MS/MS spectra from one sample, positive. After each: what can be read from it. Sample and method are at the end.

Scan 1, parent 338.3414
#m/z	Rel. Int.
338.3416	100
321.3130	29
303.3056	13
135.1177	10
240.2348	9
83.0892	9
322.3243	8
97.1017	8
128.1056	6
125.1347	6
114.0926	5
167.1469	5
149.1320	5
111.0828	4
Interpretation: Probably FA 22:1 amide, C22H43NO, as [M+H]+. Estimated probability 0.76. Retention 776 s.
Peak assignments: 97.1017 C7H13+ | 114.0926 C6H12NO+ | 128.1056 C7H14NO+ | 135.1177 C10H15+ | 149.1320 C11H17+ (C11H27NO lost) | 303.3056 C22H39+ (H2O + NH3 lost) | 321.3130 C22H41O+ (NH3 lost) | 338.3416 precursor

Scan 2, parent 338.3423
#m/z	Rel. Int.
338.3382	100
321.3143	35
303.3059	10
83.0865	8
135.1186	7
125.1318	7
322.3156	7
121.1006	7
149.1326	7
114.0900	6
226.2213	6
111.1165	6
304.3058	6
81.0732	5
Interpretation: Tentatively the lipid FA 22:1 amide (C22H43NO, [M+H]+). Estimated probability 0.58. Retention 776 s.
Peak assignments: 83.0865 C6H11+ | 111.1165 C8H15+ | 114.0900 C6H12NO+ | 121.1006 C9H13+ | 125.1318 C9H17+ | 149.1326 C11H17+ (C11H27NO lost) | 303.3059 C22H39+ (H2O + NH3 lost) | 321.3143 C22H41O+ (NH3 lost) | 338.3382 precursor

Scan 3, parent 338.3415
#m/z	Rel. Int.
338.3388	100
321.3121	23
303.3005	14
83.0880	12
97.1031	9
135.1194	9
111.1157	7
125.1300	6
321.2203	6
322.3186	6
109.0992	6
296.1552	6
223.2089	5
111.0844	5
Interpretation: Probably FA 22:1 amide, C22H43NO, as [M+H]+. Retention 778 s.

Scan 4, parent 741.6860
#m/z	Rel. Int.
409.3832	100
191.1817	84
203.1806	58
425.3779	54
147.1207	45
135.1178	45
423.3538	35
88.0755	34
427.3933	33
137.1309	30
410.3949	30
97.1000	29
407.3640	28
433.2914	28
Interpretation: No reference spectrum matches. No confident formula. Low-mass fragments fit 135.1178 C10H15+, 97.1000 C7H13+, 88.0755 C4H10NO+. Retention 1051 s.

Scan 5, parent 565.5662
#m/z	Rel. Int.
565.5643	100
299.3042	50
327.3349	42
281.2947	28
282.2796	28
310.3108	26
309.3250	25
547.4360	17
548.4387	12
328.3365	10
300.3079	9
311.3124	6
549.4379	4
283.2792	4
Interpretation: [M+H]+ of C36H72N2O2; probably N-[2-(hexadecanoylamino)ethyl]octadecanamide, CCCCCCCCCCCCCCCCCC(=O)NCCNC(=O)CCCCCCCCCCCCCCC or a near isomer. Estimated probability 0.70. Retention 1065 s.
Ranked candidates for C36H72N2O2 [M+H]+: N-[2-(hexadecanoylamino)ethyl]octadecanamide, CCCCCCCCCCCCCCCCCC(=O)NCCNC(=O)CCCCCCCCCCCCCCC 70% | not listed 30%
Peak assignments: 281.2947 C18H37N2+ | 282.2796 C18H36NO+ | 299.3042 C18H39N2O+ | 309.3250 C20H41N2+ | 310.3108 C20H40NO+ | 327.3349 C20H43N2O+ | 565.5643 precursor

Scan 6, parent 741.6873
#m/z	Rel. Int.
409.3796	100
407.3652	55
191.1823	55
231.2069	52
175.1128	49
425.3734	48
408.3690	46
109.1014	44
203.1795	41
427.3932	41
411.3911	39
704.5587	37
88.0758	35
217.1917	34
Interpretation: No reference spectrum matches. No confident formula. Low-mass fragments fit 88.0758 C4H10NO+. Retention 1067 s.

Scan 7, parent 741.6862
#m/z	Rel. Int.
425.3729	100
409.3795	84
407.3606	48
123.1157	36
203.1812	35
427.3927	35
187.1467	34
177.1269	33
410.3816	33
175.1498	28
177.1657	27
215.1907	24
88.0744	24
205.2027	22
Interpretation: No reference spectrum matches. No confident formula. Low-mass fragments fit 88.0744 C4H10NO+. Retention 1068 s.

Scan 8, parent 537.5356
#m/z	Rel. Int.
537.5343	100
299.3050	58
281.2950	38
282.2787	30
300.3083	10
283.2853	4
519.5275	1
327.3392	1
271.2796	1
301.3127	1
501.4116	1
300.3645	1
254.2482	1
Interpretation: [M+H]+ of C34H68N2O2; a weak lead is N-[2-(hexadecanoylamino)ethyl]hexadecanamide, CCCCCCCCCCCCCCCC(=O)NCCNC(=O)CCCCCCCCCCCCCCC or something close to it. Class: Fatty Acyls. Estimated probability 0.66. Retention 1102 s.
Ranked candidates for C34H68N2O2 [M+H]+: N-[2-(hexadecanoylamino)ethyl]hexadecanamide, CCCCCCCCCCCCCCCC(=O)NCCNC(=O)CCCCCCCCCCCCCCC 66% | not listed 34%
Peak assignments: 281.2950 C18H37N2+ | 282.2787 C18H36NO+ | 299.3050 C18H39N2O+ | 537.5343 precursor

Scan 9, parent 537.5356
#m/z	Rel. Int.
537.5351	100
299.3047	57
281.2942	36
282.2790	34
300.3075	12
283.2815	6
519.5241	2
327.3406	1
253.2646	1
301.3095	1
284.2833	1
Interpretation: [M+H]+ of C34H68N2O2; a weak lead is N-[2-(hexadecanoylamino)ethyl]hexadecanamide, CCCCCCCCCCCCCCCC(=O)NCCNC(=O)CCCCCCCCCCCCCCC or something close to it. Estimated probability 0.66. Retention 1103 s.
Ranked candidates for C34H68N2O2 [M+H]+: N-[2-(hexadecanoylamino)ethyl]hexadecanamide, CCCCCCCCCCCCCCCC(=O)NCCNC(=O)CCCCCCCCCCCCCCC 66% | not listed 34%
Peak assignments: 281.2942 C18H37N2+ | 282.2790 C18H36NO+ | 299.3047 C18H39N2O+ | 537.5351 precursor

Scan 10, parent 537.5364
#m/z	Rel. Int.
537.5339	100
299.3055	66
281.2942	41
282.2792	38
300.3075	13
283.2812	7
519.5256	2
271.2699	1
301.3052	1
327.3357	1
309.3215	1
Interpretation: [M+H]+ of C34H68N2O2; a weak lead is N-[2-(hexadecanoylamino)ethyl]hexadecanamide, CCCCCCCCCCCCCCCC(=O)NCCNC(=O)CCCCCCCCCCCCCCC or something close to it. Class: Fatty Acyls. Estimated probability 0.66. Retention 1104 s.
Ranked candidates for C34H68N2O2 [M+H]+: N-[2-(hexadecanoylamino)ethyl]hexadecanamide, CCCCCCCCCCCCCCCC(=O)NCCNC(=O)CCCCCCCCCCCCCCC 66% | not listed 34%
Peak assignments: 281.2942 C18H37N2+ | 282.2792 C18H36NO+ | 299.3055 C18H39N2O+ | 537.5339 precursor

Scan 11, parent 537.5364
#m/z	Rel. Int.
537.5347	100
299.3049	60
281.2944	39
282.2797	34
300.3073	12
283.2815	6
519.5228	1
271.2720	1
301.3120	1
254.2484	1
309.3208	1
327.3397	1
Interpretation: [M+H]+ of C34H68N2O2; a weak lead is N-[2-(hexadecanoylamino)ethyl]hexadecanamide, CCCCCCCCCCCCCCCC(=O)NCCNC(=O)CCCCCCCCCCCCCCC or something close to it. Class: Fatty Acyls. Estimated probability 0.66. Retention 1105 s.
Ranked candidates for C34H68N2O2 [M+H]+: N-[2-(hexadecanoylamino)ethyl]hexadecanamide, CCCCCCCCCCCCCCCC(=O)NCCNC(=O)CCCCCCCCCCCCCCC 66% | not listed 34%
Peak assignments: 281.2944 C18H37N2+ | 282.2797 C18H36NO+ | 299.3049 C18H39N2O+ | 537.5347 precursor

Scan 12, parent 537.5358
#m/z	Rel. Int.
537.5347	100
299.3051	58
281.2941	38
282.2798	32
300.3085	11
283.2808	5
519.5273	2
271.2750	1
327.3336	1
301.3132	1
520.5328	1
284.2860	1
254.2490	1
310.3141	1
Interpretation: [M+H]+ of C34H68N2O2; a weak lead is N-[2-(hexadecanoylamino)ethyl]hexadecanamide, CCCCCCCCCCCCCCCC(=O)NCCNC(=O)CCCCCCCCCCCCCCC or something close to it. Class: Fatty Acyls. Estimated probability 0.66. Retention 1106 s.
Ranked candidates for C34H68N2O2 [M+H]+: N-[2-(hexadecanoylamino)ethyl]hexadecanamide, CCCCCCCCCCCCCCCC(=O)NCCNC(=O)CCCCCCCCCCCCCCC 66% | not listed 34%
Peak assignments: 281.2941 C18H37N2+ | 282.2798 C18H36NO+ | 299.3051 C18H39N2O+ | 537.5347 precursor

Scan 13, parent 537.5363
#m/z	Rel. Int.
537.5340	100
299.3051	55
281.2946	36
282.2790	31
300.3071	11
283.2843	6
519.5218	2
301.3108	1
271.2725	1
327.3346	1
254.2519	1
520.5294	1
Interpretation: [M+H]+ of C34H68N2O2; a weak lead is N-[2-(hexadecanoylamino)ethyl]hexadecanamide, CCCCCCCCCCCCCCCC(=O)NCCNC(=O)CCCCCCCCCCCCCCC or something close to it. Class: Fatty Acyls. Estimated probability 0.66. Retention 1106 s.
Ranked candidates for C34H68N2O2 [M+H]+: N-[2-(hexadecanoylamino)ethyl]hexadecanamide, CCCCCCCCCCCCCCCC(=O)NCCNC(=O)CCCCCCCCCCCCCCC 66% | not listed 34%
Peak assignments: 281.2946 C18H37N2+ | 282.2790 C18H36NO+ | 299.3051 C18H39N2O+ | 537.5340 precursor

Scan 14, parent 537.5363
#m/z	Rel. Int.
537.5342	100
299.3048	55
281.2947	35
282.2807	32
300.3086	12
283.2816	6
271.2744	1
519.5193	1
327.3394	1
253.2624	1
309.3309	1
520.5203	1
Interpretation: [M+H]+ of C34H68N2O2; a weak lead is N-[2-(hexadecanoylamino)ethyl]hexadecanamide, CCCCCCCCCCCCCCCC(=O)NCCNC(=O)CCCCCCCCCCCCCCC or something close to it. Class: Fatty Acyls. Estimated probability 0.66. Retention 1107 s.
Ranked candidates for C34H68N2O2 [M+H]+: N-[2-(hexadecanoylamino)ethyl]hexadecanamide, CCCCCCCCCCCCCCCC(=O)NCCNC(=O)CCCCCCCCCCCCCCC 66% | not listed 34%
Peak assignments: 281.2947 C18H37N2+ | 282.2807 C18H36NO+ | 299.3048 C18H39N2O+ | 537.5342 precursor

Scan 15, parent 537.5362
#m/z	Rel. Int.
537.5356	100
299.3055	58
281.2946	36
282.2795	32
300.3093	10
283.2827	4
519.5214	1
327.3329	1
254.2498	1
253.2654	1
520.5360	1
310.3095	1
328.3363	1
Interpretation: [M+H]+ of C34H68N2O2; a weak lead is N-[2-(hexadecanoylamino)ethyl]hexadecanamide, CCCCCCCCCCCCCCCC(=O)NCCNC(=O)CCCCCCCCCCCCCCC or something close to it. Class: Fatty Acyls. Estimated probability 0.66. Retention 1107 s.
Ranked candidates for C34H68N2O2 [M+H]+: N-[2-(hexadecanoylamino)ethyl]hexadecanamide, CCCCCCCCCCCCCCCC(=O)NCCNC(=O)CCCCCCCCCCCCCCC 66% | not listed 34%
Peak assignments: 281.2946 C18H37N2+ | 282.2795 C18H36NO+ | 299.3055 C18H39N2O+ | 537.5356 precursor

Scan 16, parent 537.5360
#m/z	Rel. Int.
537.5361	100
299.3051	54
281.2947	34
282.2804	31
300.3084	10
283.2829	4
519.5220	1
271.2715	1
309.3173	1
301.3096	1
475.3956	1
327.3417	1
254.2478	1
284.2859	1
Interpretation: [M+H]+ of C34H68N2O2; a weak lead is N-[2-(hexadecanoylamino)ethyl]hexadecanamide, CCCCCCCCCCCCCCCC(=O)NCCNC(=O)CCCCCCCCCCCCCCC or something close to it. Class: Fatty Acyls. Estimated probability 0.66. Retention 1108 s.
Ranked candidates for C34H68N2O2 [M+H]+: N-[2-(hexadecanoylamino)ethyl]hexadecanamide, CCCCCCCCCCCCCCCC(=O)NCCNC(=O)CCCCCCCCCCCCCCC 66% | not listed 34%
Peak assignments: 281.2947 C18H37N2+ | 282.2804 C18H36NO+ | 299.3051 C18H39N2O+ | 537.5361 precursor

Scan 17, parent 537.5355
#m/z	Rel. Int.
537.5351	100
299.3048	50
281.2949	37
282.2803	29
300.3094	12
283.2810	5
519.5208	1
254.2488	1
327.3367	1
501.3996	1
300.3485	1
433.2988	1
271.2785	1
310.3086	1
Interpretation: [M+H]+ of C34H68N2O2; a weak lead is N-[2-(hexadecanoylamino)ethyl]hexadecanamide, CCCCCCCCCCCCCCCC(=O)NCCNC(=O)CCCCCCCCCCCCCCC or something close to it. Class: Fatty Acyls. Estimated probability 0.66. Retention 1109 s.
Ranked candidates for C34H68N2O2 [M+H]+: N-[2-(hexadecanoylamino)ethyl]hexadecanamide, CCCCCCCCCCCCCCCC(=O)NCCNC(=O)CCCCCCCCCCCCCCC 66% | not listed 34%
Peak assignments: 281.2949 C18H37N2+ | 282.2803 C18H36NO+ | 299.3048 C18H39N2O+ | 537.5351 precursor

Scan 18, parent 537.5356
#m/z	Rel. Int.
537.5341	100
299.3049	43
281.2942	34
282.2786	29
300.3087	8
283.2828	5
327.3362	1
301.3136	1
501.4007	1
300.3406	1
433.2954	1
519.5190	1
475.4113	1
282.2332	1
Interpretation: [M+H]+ of C34H68N2O2; a weak lead is N-[2-(hexadecanoylamino)ethyl]hexadecanamide, CCCCCCCCCCCCCCCC(=O)NCCNC(=O)CCCCCCCCCCCCCCC or something close to it. Class: Fatty Acyls. Estimated probability 0.66. Retention 1109 s.
Ranked candidates for C34H68N2O2 [M+H]+: N-[2-(hexadecanoylamino)ethyl]hexadecanamide, CCCCCCCCCCCCCCCC(=O)NCCNC(=O)CCCCCCCCCCCCCCC 66% | not listed 34%
Peak assignments: 281.2942 C18H37N2+ | 282.2786 C18H36NO+ | 299.3049 C18H39N2O+ | 537.5341 precursor

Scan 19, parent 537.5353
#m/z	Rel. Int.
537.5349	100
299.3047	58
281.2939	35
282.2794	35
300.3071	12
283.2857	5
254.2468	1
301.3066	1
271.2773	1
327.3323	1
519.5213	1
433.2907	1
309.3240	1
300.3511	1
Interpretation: [M+H]+ of C34H68N2O2; a weak lead is N-[2-(hexadecanoylamino)ethyl]hexadecanamide, CCCCCCCCCCCCCCCC(=O)NCCNC(=O)CCCCCCCCCCCCCCC or something close to it. Estimated probability 0.66. Retention 1110 s.
Ranked candidates for C34H68N2O2 [M+H]+: N-[2-(hexadecanoylamino)ethyl]hexadecanamide, CCCCCCCCCCCCCCCC(=O)NCCNC(=O)CCCCCCCCCCCCCCC 66% | not listed 34%
Peak assignments: 281.2939 C18H37N2+ | 282.2794 C18H36NO+ | 299.3047 C18H39N2O+ | 537.5349 precursor

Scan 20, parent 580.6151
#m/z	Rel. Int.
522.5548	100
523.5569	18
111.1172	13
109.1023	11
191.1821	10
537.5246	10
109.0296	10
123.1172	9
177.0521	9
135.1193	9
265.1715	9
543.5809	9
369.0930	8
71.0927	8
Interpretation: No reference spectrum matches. No confident formula. Low-mass fragments fit 123.1172 C9H15+, 111.1172 C8H15+, 109.1023 C8H13+. Retention 1120 s.

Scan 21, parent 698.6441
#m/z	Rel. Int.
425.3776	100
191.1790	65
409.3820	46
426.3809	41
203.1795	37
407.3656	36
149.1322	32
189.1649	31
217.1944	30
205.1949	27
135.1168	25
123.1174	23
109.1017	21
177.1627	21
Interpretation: Ion C46H84NO3+, likely [M+NH4]+ of C46H80O3; structure open. Class: Prenol lipids. Estimated probability 0.86. Retention 1133 s.
Ranked candidates for C46H80O3 [M+NH4]+: C=C(C)C1CCC2(C)CCC3(C)C(CCC4C5(C)C(OC(=O)CCCCCCCCCCCCCCC)CC(O)C(C)(C)C5CCC43C)C12 8% | C=C(C)C1CCC2(C)C(OC(=O)CCCCCCCCCCCCCCC)CC3(C)C(CCC4C5(C)CCC(O)C(C)(C)C5CCC43C)C12 4% | not listed 88%
Peak assignments: 109.1017 C8H13+ | 123.1174 C9H15+ | 135.1168 C10H15+ | 149.1322 C11H17+ | 177.1627 C13H21+ | 189.1649 C14H21+ | 191.1790 C14H23+ | 203.1795 C15H23+ | 205.1949 C15H25+ | 217.1944 C16H25+ | 409.3820 C30H49+ | 425.3776 C30H49O+

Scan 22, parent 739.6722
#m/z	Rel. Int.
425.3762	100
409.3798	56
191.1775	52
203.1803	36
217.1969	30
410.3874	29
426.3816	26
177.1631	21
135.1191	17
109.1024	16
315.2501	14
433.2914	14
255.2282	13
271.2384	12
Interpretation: Tentative composition C48H87N2O3+. This ion alone may not settle the call. Estimated probability 0.84. Retention 1135 s.
Peak assignments: 109.1024 C8H13+ | 177.1631 C13H21+ | 191.1775 C14H23+ | 203.1803 C15H23+ | 217.1969 C16H25+

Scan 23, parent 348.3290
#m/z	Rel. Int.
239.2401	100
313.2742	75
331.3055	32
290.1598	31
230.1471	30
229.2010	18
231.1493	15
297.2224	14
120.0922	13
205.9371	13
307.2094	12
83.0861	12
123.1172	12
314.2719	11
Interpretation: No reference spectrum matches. No confident formula. Low-mass fragments fit 123.1172 C9H15+, 83.0861 C6H11+. Retention 1135 s.

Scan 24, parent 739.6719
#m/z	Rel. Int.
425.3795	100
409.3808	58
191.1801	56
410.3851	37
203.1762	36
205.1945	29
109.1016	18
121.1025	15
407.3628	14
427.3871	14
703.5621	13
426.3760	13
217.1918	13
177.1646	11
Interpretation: Tentative composition C48H87N2O3+. This ion alone may not settle the call. Estimated probability 0.84. Retention 1136 s.
Peak assignments: 109.1016 C8H13+ | 121.1025 C9H13+ | 177.1646 C13H21+ | 191.1801 C14H23+ | 203.1762 C10H23N2O2+ | 205.1945 C15H25+ | 217.1918 C11H25N2O2+ | 425.3795 C30H49O+ | 426.3760 C29H48NO+ | 427.3871 C25H51N2O3+

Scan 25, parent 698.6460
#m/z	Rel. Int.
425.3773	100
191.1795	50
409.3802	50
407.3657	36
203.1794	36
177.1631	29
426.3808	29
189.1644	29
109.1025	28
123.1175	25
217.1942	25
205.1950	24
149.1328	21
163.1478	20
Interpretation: Ion C46H84NO3+, likely [M+NH4]+ of C46H80O3; structure open. Estimated probability 0.86. Retention 1136 s.
Ranked candidates for C46H80O3 [M+NH4]+: C=C(C)C1CCC2(C)CCC3(C)C(CCC4C5(C)C(OC(=O)CCCCCCCCCCCCCCC)CC(O)C(C)(C)C5CCC43C)C12 8% | C=C(C)C1CCC2(C)C(OC(=O)CCCCCCCCCCCCCCC)CC3(C)C(CCC4C5(C)CCC(O)C(C)(C)C5CCC43C)C12 4% | not listed 88%
Peak assignments: 109.1025 C8H13+ | 123.1175 C9H15+ | 149.1328 C11H17+ | 163.1478 C12H19+ | 177.1631 C13H21+ | 189.1644 C14H21+ | 191.1795 C14H23+ | 203.1794 C15H23+ | 205.1950 C15H25+ | 217.1942 C16H25+ | 409.3802 C30H49+ | 425.3773 C30H49O+

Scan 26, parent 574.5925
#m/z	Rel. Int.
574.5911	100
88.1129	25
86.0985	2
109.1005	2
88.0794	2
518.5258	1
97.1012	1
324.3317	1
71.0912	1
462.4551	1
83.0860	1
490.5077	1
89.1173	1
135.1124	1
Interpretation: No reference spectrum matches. Candidate ion formulas, none certain: C39H76NO+ (score 0.48, explains 50%). Low-mass fragments fit 97.1012 C7H13+, 88.1129 C5H14N+. Retention 1151 s.

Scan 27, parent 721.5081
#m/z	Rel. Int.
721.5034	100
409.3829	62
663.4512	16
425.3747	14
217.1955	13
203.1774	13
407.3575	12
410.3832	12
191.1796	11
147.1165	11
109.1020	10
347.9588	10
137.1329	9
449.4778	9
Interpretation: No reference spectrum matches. No confident formula. Low-mass fragments fit 137.1329 C10H17+, 109.1020 C8H13+. Retention 1158 s.

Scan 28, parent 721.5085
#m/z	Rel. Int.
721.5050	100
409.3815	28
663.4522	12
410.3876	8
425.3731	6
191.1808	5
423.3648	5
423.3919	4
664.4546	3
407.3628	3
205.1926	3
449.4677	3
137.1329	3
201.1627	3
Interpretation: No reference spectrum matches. No confident formula. Low-mass fragments fit 137.1329 C10H17+. Retention 1159 s.

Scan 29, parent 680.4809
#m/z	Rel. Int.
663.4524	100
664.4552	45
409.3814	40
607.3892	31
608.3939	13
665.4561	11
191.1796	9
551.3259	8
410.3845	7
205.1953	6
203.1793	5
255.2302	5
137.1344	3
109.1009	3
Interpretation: Tentative composition C42H67NO4P+. Estimated probability 0.67. Retention 1159 s.
Peak assignments: 191.1796 C14H23+ | 203.1793 C15H23+ | 205.1953 C15H25+ | 409.3814 C30H49+ | 551.3259 C34H48O4P+ (C8H19N lost) | 607.3892 C38H56O4P+ (C4H11N lost) | 663.4524 C42H64O4P+ (NH3 lost)

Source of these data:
MS platform: Maxis II q-TOF
Sample: run type: blank
Title: Various plant parts
Keywords: Euphorbia, LC-MS
MassIVE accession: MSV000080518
